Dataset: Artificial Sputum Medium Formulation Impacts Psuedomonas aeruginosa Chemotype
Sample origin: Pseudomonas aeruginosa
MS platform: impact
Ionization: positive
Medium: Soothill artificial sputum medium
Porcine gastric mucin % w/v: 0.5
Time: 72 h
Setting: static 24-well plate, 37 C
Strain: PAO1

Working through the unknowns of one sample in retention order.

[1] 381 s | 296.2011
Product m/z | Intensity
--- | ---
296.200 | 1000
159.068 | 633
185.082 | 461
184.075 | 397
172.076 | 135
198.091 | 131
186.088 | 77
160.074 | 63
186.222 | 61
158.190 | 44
Formula candidates: C20H26NO+ (80% of fragment height). Top candidate: [M+H]+ of C20H25NO. Assuming C20H26NO+: fragments: 198.091 C13H12NO+, 184.075 C12H10NO+, 172.076 C11H10NO+.

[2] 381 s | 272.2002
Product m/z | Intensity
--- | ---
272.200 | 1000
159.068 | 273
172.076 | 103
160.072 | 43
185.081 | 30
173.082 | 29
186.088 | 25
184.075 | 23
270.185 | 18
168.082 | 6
Tentatively 2-Nonylquinolin-4(1h)-One, CCCCCCCCCc1cc(=O)c2ccccc2[nH]1 (C18H25NO, [M+H]+). Likely class: Quinolines and derivatives. (p = 0.65).
Chance of each structure for C18H25NO [M+H]+: 2-Nonylquinolin-4(1h)-One, CCCCCCCCCc1cc(=O)c2ccccc2[nH]1, p=65%; 3-methyl-2-octyl-1H-quinolin-4-one, CCCCCCCCc1[nH]c2ccccc2c(=O)c1C, p=4%; other, p=31%
Fragment ions: 272.200 = C18H26NO+ (precursor); 172.076 = C11H10NO+; 159.068 = C10H9NO+•

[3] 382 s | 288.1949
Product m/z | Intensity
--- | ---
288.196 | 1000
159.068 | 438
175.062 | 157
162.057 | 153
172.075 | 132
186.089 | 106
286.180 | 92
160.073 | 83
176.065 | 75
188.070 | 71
Ion formula C18H26NO2+; adduct and structure open. Likely class: Quinolines and derivatives. A better scan would help confirm this. (p = 0.98).
Fragment ions: 288.196 = C18H26NO2+ (precursor); 188.070 = C11H10NO2+; 175.062 = C10H9NO2+•; 172.075 = C11H10NO+; 159.068 = C10H9NO+•

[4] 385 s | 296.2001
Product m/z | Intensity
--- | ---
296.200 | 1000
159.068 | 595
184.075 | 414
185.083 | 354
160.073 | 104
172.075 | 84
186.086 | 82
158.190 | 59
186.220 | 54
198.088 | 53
Formula candidates: C20H26NO+ (62% of fragment height). Top candidate: [M+H]+ of C20H25NO. Assuming C20H26NO+: fragment formulas: 184.075 C12H10NO+, 172.075 C11H10NO+.

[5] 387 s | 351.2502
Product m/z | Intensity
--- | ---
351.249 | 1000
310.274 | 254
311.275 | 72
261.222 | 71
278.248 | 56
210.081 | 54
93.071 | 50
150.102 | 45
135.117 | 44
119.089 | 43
By mass alone: 150.102 C8H12N3+, 135.117 C10H15+.

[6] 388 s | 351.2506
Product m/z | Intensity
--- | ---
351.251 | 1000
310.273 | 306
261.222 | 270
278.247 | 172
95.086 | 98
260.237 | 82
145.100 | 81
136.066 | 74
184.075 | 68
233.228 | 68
By mass alone: 145.100 C11H13+, 95.086 C7H11+.

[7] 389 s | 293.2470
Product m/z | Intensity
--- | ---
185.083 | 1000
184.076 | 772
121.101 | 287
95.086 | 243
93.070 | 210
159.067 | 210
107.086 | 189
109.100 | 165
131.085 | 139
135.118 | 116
By mass alone: 121.101 C9H13+, 107.086 C8H11+, 95.086 C7H11+, 93.070 C7H9+.

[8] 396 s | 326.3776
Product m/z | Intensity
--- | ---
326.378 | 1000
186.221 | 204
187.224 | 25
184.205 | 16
[M]+ of C22H48N; probably Didecyl-dimethylammonium, CCCCCCCCCC[N+](C)(C)CCCCCCCCCC or a near isomer. Likely class: Organonitrogen compounds. (p = 0.81).
Chance of each structure for C22H48N [M]+: Didecyl-dimethylammonium, CCCCCCCCCC[N+](C)(C)CCCCCCCCCC, p=81%; other, p=19%
Fragment ions: 326.378 = C22H48N+ (precursor); 186.221 = C12H28N+; 184.205 = C12H26N+

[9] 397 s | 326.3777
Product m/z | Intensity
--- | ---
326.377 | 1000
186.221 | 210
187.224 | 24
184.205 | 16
[M]+ of C22H48N; probably Didecyl-dimethylammonium, CCCCCCCCCC[N+](C)(C)CCCCCCCCCC or a near isomer. Likely class: Organonitrogen compounds. (p = 0.81).
Chance of each structure for C22H48N [M]+: Didecyl-dimethylammonium, CCCCCCCCCC[N+](C)(C)CCCCCCCCCC, p=81%; other, p=19%
Fragment ions: 326.377 = C22H48N+ (precursor); 186.221 = C12H28N+; 184.205 = C12H26N+

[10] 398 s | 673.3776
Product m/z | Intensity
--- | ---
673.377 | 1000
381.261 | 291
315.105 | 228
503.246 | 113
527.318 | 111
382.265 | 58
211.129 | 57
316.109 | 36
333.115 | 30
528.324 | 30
Tentatively Rha-Rha-C10-C10, CCCCCCCC(CC(=O)O)OC(=O)CC(CCCCCCC)OC1OC(C)C(O)C(O)C1OC1OC(C)C(O)C(O)C1O or a related isomer (C32H58O13, [M+Na]+). Likely class: Fatty Acyls. (p = 0.67).
Chance of each structure for C32H58O13 [M+Na]+: Rha-Rha-C10-C10, CCCCCCCC(CC(=O)O)OC(=O)CC(CCCCCCC)OC1OC(C)C(O)C(O)C1OC1OC(C)C(O)C(O)C1O, p=67%; CCCCCCCC(CC(=O)O)OC(=O)CC(CCCCCCC)OC1OC(C)C(O)C(OC2OC(C)C(O)C(O)C2O)C1O, p=6%; CCCCCCCC(CC(=O)O)OC(=O)CC(CCCCCCC)OC1(OC2OC(C)C(O)C(O)C2O)COC(C)C(O)C1O, p=5%; CCCCCC(C)C(CC(=O)O)OC(=O)CC(OC1OC(C)C(O)C(O)C1OC1OC(C)C(O)C(O)C1O)C(C)CCCCC, p=4%; other, p=18%
Fragment ions: 673.377 = C32H58NaO13+ (precursor); 527.318 = C26H48NaO9+; 333.115 = C12H22NaO9+; 315.105 = C12H20NaO8+; 211.129 = C10H20NaO3+

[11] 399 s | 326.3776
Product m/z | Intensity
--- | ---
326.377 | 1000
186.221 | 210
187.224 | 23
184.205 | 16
[M]+ of C22H48N; probably Didecyl-dimethylammonium, CCCCCCCCCC[N+](C)(C)CCCCCCCCCC or a near isomer. Likely class: Organonitrogen compounds. (p = 0.81).
Chance of each structure for C22H48N [M]+: Didecyl-dimethylammonium, CCCCCCCCCC[N+](C)(C)CCCCCCCCCC, p=81%; other, p=19%
Fragment ions: 326.377 = C22H48N+ (precursor); 186.221 = C12H28N+; 184.205 = C12H26N+

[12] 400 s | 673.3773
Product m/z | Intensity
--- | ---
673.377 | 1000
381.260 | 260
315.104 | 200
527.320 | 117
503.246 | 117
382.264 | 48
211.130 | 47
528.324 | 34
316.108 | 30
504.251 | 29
Tentatively Rha-Rha-C10-C10, CCCCCCCC(CC(=O)O)OC(=O)CC(CCCCCCC)OC1OC(C)C(O)C(O)C1OC1OC(C)C(O)C(O)C1O or a related isomer (C32H58O13, [M+Na]+). Likely class: Fatty Acyls. (p = 0.67).
Chance of each structure for C32H58O13 [M+Na]+: Rha-Rha-C10-C10, CCCCCCCC(CC(=O)O)OC(=O)CC(CCCCCCC)OC1OC(C)C(O)C(O)C1OC1OC(C)C(O)C(O)C1O, p=67%; CCCCCCCC(CC(=O)O)OC(=O)CC(CCCCCCC)OC1OC(C)C(O)C(OC2OC(C)C(O)C(O)C2O)C1O, p=6%; CCCCCCCC(CC(=O)O)OC(=O)CC(CCCCCCC)OC1(OC2OC(C)C(O)C(O)C2O)COC(C)C(O)C1O, p=5%; CCCCCC(C)C(CC(=O)O)OC(=O)CC(OC1OC(C)C(O)C(O)C1OC1OC(C)C(O)C(O)C1O)C(C)CCCCC, p=4%; other, p=18%
Fragment ions: 673.377 = C32H58NaO13+ (precursor); 381.260 = C20H38NaO5+; 315.104 = C12H20NaO8+; 211.130 = C10H20NaO3+

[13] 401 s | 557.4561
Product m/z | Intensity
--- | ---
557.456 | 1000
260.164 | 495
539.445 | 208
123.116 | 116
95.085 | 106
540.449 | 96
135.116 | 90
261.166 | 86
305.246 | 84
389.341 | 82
Best ion formula, uncertain: C36H61O4+. A better scan would help confirm this. (p = 0.60).
Fragment ions: 557.456 = C36H61O4+ (precursor); 539.445 = C36H59O3+; 389.341 = C26H45O2+; 305.246 = C20H33O2+; 135.116 = C10H15+; 123.116 = C9H15+; 95.085 = C7H11+

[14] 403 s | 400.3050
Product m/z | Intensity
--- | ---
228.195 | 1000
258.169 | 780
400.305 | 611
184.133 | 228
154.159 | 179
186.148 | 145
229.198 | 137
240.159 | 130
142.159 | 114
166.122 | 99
Formula candidates: C22H42NO5+ (88% of fragment height). Assuming C22H42NO5+: peaks explained: 258.169 C13H24NO4+, 240.159 C13H22NO3+, 228.195 C13H26NO2+, 186.148 C10H20NO2+, 184.133 C10H18NO2+, 166.122 C10H16NO+, 154.159 C10H20N+, 142.159 C9H20N+.

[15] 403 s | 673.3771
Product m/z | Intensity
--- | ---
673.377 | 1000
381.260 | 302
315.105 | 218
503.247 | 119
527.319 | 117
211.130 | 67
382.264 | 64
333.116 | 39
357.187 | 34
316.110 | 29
Tentatively Rha-Rha-C10-C10, CCCCCCCC(CC(=O)O)OC(=O)CC(CCCCCCC)OC1OC(C)C(O)C(O)C1OC1OC(C)C(O)C(O)C1O or a related isomer (C32H58O13, [M+Na]+). Likely class: Fatty Acyls. (p = 0.67).
Chance of each structure for C32H58O13 [M+Na]+: Rha-Rha-C10-C10, CCCCCCCC(CC(=O)O)OC(=O)CC(CCCCCCC)OC1OC(C)C(O)C(O)C1OC1OC(C)C(O)C(O)C1O, p=67%; CCCCCCCC(CC(=O)O)OC(=O)CC(CCCCCCC)OC1OC(C)C(O)C(OC2OC(C)C(O)C(O)C2O)C1O, p=6%; CCCCCCCC(CC(=O)O)OC(=O)CC(CCCCCCC)OC1(OC2OC(C)C(O)C(O)C2O)COC(C)C(O)C1O, p=5%; CCCCCC(C)C(CC(=O)O)OC(=O)CC(OC1OC(C)C(O)C(O)C1OC1OC(C)C(O)C(O)C1O)C(C)CCCCC, p=4%; other, p=18%
Fragment ions: 673.377 = C32H58NaO13+ (precursor); 527.319 = C26H48NaO9+; 381.260 = C20H38NaO5+; 357.187 = C16H30NaO7+; 333.116 = C12H22NaO9+; 315.105 = C12H20NaO8+; 211.130 = C10H20NaO3+

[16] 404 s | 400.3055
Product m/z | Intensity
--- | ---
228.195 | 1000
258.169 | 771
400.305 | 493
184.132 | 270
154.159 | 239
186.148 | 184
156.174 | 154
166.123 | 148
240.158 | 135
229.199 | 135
Formula candidates: C22H42NO5+ (86% of fragment height). Assuming C22H42NO5+: main product ions: 258.169 C13H24NO4+, 240.158 C13H22NO3+, 228.195 C13H26NO2+, 186.148 C10H20NO2+, 184.132 C10H18NO2+, 166.123 C10H16NO+, 156.174 C10H22N+, 154.159 C10H20N+.

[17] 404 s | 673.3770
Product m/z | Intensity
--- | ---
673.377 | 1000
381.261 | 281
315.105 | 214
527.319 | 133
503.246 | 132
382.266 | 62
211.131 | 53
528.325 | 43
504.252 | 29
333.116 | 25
Tentatively Rha-Rha-C10-C10, CCCCCCCC(CC(=O)O)OC(=O)CC(CCCCCCC)OC1OC(C)C(O)C(O)C1OC1OC(C)C(O)C(O)C1O or a related isomer (C32H58O13, [M+Na]+). Likely class: Fatty Acyls. (p = 0.67).
Chance of each structure for C32H58O13 [M+Na]+: Rha-Rha-C10-C10, CCCCCCCC(CC(=O)O)OC(=O)CC(CCCCCCC)OC1OC(C)C(O)C(O)C1OC1OC(C)C(O)C(O)C1O, p=67%; CCCCCCCC(CC(=O)O)OC(=O)CC(CCCCCCC)OC1OC(C)C(O)C(OC2OC(C)C(O)C(O)C2O)C1O, p=6%; CCCCCCCC(CC(=O)O)OC(=O)CC(CCCCCCC)OC1(OC2OC(C)C(O)C(O)C2O)COC(C)C(O)C1O, p=5%; CCCCCC(C)C(CC(=O)O)OC(=O)CC(OC1OC(C)C(O)C(O)C1OC1OC(C)C(O)C(O)C1O)C(C)CCCCC, p=4%; other, p=18%
Fragment ions: 673.377 = C32H58NaO13+ (precursor); 527.319 = C26H48NaO9+; 333.116 = C12H22NaO9+; 315.105 = C12H20NaO8+; 211.131 = C10H20NaO3+

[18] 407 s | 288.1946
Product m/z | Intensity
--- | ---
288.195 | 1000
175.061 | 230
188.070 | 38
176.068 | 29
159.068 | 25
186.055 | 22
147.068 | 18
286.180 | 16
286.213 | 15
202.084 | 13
Ion formula C18H26NO2+; adduct and structure open. A better scan would help confirm this.

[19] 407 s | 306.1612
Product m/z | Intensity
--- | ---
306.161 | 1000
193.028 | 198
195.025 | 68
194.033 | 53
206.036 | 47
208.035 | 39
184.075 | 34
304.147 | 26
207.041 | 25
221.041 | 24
C18H25ClNO+; most likely C18H24ClNO as [M+H]+. No structure assigned.

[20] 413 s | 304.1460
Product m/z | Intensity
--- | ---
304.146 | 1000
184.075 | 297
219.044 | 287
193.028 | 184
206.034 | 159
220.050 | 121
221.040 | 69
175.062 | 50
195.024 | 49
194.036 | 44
Formula candidates: C17H23NO2P+ (43% of fragment height).

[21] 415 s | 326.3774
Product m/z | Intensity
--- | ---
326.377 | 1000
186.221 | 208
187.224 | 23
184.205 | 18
[M]+ of C22H48N; probably Didecyl-dimethylammonium, CCCCCCCCCC[N+](C)(C)CCCCCCCCCC or a near isomer. Likely class: Organonitrogen compounds. (p = 0.81).
Chance of each structure for C22H48N [M]+: Didecyl-dimethylammonium, CCCCCCCCCC[N+](C)(C)CCCCCCCCCC, p=81%; other, p=19%
Fragment ions: 326.377 = C22H48N+ (precursor); 186.221 = C12H28N+; 184.205 = C12H26N+

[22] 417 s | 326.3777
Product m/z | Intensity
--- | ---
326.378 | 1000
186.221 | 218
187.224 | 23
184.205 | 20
[M]+ of C22H48N; probably Didecyl-dimethylammonium, CCCCCCCCCC[N+](C)(C)CCCCCCCCCC or a near isomer. Likely class: Organonitrogen compounds. (p = 0.81).
Chance of each structure for C22H48N [M]+: Didecyl-dimethylammonium, CCCCCCCCCC[N+](C)(C)CCCCCCCCCC, p=81%; other, p=19%
Fragment ions: 326.378 = C22H48N+ (precursor); 186.221 = C12H28N+; 184.205 = C12H26N+

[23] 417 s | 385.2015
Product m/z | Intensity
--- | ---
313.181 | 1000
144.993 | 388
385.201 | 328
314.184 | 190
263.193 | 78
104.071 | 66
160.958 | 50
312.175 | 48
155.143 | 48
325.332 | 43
Best ion formula, uncertain: C18H34NaO5S+. A better scan would help confirm this. (p = 0.57).
Fragment ions: 385.201 = C18H34NaO5S+ (precursor); 313.181 = C15H30NaO3S+; 155.143 = C10H19O+; 144.993 = C3H6NaO3S+

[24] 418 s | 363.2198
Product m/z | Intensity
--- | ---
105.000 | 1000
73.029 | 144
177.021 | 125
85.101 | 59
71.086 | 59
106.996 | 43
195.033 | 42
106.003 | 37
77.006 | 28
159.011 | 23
By mass alone: 85.101 C6H13+, 73.029 C3H5O2+.

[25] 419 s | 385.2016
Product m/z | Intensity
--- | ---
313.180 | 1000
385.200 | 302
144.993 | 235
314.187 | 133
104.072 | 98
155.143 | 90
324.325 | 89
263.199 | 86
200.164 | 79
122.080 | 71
Best ion formula, uncertain: C18H34NaO5S+. A better scan would help confirm this. (p = 0.60).
Fragment ions: 385.200 = C18H34NaO5S+ (precursor); 313.180 = C15H30NaO3S+; 155.143 = C10H19O+; 144.993 = C3H6NaO3S+

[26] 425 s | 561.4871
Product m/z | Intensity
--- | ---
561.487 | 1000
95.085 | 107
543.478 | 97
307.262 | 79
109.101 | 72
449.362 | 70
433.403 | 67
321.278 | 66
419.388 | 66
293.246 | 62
Best ion formula, uncertain: C36H65O4+. Likely class: Fatty Acyls. (p = 0.76).
Fragment ions: 561.487 = C36H65O4+ (precursor); 543.478 = C36H63O3+; 449.362 = C28H49O4+; 433.403 = C29H53O2+; 419.388 = C28H51O2+; 321.278 = C21H37O2+; 307.262 = C20H35O2+; 293.246 = C19H33O2+; 109.101 = C8H13+; 95.085 = C7H11+

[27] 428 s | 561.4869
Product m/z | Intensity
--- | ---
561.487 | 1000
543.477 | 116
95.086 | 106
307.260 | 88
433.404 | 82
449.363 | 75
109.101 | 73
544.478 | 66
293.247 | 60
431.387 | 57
Best ion formula, uncertain: C36H65O4+. Likely class: Fatty Acyls. (p = 0.76).
Fragment ions: 561.487 = C36H65O4+ (precursor); 543.477 = C36H63O3+; 449.363 = C28H49O4+; 433.404 = C29H53O2+; 431.387 = C29H51O2+; 293.247 = C19H33O2+; 109.101 = C8H13+; 95.086 = C7H11+

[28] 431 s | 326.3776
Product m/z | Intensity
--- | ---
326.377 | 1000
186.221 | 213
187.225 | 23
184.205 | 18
[M]+ of C22H48N; probably Didecyl-dimethylammonium, CCCCCCCCCC[N+](C)(C)CCCCCCCCCC or a near isomer. Likely class: Organonitrogen compounds. (p = 0.81).
Chance of each structure for C22H48N [M]+: Didecyl-dimethylammonium, CCCCCCCCCC[N+](C)(C)CCCCCCCCCC, p=81%; other, p=19%
Fragment ions: 326.377 = C22H48N+ (precursor); 186.221 = C12H28N+; 184.205 = C12H26N+

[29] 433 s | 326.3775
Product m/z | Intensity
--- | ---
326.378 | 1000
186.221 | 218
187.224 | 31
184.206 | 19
[M]+ of C22H48N; probably Didecyl-dimethylammonium, CCCCCCCCCC[N+](C)(C)CCCCCCCCCC or a near isomer. Likely class: Organonitrogen compounds. (p = 0.81).
Chance of each structure for C22H48N [M]+: Didecyl-dimethylammonium, CCCCCCCCCC[N+](C)(C)CCCCCCCCCC, p=81%; other, p=19%
Fragment ions: 326.378 = C22H48N+ (precursor); 186.221 = C12H28N+; 184.206 = C12H26N+

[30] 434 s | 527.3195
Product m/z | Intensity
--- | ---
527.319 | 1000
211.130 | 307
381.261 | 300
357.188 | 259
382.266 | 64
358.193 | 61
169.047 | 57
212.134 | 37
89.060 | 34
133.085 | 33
[M+Na]+ of C26H48O9; probably Rha-C10-C10, CCCCCCCC(CC(=O)O)OC(=O)CC(CCCCCCC)OC1OC(C)C(O)C(O)C1O or a near isomer. Likely class: Fatty Acyls. (p = 0.80).
Chance of each structure for C26H48O9 [M+Na]+: Rha-C10-C10, CCCCCCCC(CC(=O)O)OC(=O)CC(CCCCCCC)OC1OC(C)C(O)C(O)C1O, p=80%; other, p=20%
Fragment ions: 527.319 = C26H48NaO9+ (precursor); 381.261 = C20H38NaO5+; 357.188 = C16H30NaO7+; 211.130 = C10H20NaO3+; 169.047 = C6H10NaO4+; 133.085 = C6H13O3+; 89.060 = C4H9O2+
